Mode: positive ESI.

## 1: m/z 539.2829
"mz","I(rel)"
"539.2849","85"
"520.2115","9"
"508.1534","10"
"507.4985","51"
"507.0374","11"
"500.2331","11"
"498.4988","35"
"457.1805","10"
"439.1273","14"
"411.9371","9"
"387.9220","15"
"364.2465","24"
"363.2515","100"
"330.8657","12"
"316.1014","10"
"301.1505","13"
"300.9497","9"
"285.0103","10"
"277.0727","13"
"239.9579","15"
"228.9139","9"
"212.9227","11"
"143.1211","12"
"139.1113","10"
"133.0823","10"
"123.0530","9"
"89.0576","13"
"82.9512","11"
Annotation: Best ion formula, uncertain: C26H44NaO10+. RT = 4.4 min

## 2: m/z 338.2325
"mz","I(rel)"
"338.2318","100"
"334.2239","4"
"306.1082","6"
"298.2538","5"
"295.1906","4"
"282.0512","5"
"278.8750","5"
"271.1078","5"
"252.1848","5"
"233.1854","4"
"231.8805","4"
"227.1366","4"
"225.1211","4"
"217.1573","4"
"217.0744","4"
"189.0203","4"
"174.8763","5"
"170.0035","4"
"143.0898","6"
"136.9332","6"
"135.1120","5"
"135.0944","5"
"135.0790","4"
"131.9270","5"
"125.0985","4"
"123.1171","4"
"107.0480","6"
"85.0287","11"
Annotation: Best ion formula, uncertain: C19H32NO4+. RT = 4.4 min

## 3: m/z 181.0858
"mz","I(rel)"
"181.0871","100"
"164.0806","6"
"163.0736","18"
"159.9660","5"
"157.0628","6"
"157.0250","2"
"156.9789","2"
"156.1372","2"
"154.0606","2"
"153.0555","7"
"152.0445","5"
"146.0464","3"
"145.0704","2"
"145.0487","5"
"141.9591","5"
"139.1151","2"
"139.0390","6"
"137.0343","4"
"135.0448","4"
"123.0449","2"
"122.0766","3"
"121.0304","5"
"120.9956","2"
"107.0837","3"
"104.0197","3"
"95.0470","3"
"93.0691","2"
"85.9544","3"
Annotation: Best ion formula, uncertain: C10H13O3+. RT = 4.5 min

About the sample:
Source: Homo sapiens
Acquired on: maXis 4G
Preparation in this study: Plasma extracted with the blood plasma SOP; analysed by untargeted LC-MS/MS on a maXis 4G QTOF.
Material: blood plasma
Clinical group: liver cirrhosis
Project: Nobel twin study blood plasma
Repository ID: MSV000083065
